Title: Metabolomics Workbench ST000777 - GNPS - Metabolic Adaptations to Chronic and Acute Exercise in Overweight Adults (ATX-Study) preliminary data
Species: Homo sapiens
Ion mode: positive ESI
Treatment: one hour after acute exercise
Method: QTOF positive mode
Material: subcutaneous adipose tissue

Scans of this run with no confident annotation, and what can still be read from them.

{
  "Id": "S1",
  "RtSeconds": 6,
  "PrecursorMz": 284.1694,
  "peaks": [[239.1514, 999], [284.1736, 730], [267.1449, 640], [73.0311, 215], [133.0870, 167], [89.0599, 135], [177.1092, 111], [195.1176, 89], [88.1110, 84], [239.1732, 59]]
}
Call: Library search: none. Formula: undetermined. Fragments with one fitting formula: 89.0599 C4H9O2+.

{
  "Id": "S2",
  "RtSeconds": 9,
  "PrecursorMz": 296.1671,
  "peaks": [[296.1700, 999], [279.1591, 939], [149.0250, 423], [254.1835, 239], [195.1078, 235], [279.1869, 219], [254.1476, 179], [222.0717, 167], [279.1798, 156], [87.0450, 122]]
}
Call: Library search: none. Formula: undetermined. Fragments with one fitting formula: 87.0450 C4H7O2+.

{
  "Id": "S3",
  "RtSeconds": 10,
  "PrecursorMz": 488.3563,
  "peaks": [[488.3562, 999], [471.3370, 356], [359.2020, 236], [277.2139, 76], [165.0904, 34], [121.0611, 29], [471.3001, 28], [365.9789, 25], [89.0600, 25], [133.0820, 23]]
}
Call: Best ion formula, uncertain: C26H50NO7+. The call may need more than this one scan.

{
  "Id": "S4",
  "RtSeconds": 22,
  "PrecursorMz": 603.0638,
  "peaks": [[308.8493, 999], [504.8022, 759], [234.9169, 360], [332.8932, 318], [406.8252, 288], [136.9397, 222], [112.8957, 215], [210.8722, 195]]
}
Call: Reads as inorganic or metal-containing ion. Estimated probability 0.80.

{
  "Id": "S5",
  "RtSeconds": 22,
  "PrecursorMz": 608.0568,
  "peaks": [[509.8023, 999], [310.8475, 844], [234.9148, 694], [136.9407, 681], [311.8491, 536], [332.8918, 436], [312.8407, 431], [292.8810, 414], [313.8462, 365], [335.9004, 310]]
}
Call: Reads as inorganic or metal-containing ion. Estimated probability 0.65.

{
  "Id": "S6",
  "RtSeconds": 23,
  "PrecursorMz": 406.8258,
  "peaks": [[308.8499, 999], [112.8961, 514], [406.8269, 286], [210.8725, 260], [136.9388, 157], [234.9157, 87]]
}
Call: Reads as inorganic or metal-containing ion. Estimated probability 0.80.

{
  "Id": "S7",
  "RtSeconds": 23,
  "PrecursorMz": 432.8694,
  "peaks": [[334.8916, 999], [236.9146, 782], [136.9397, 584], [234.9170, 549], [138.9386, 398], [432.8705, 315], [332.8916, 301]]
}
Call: Reads as inorganic or metal-containing ion. Estimated probability 0.80.

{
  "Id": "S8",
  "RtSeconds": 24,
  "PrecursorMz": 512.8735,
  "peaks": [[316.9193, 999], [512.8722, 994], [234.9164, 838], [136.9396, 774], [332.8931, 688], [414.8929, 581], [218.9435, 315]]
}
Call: Reads as inorganic or metal-containing ion. Estimated probability 0.80.
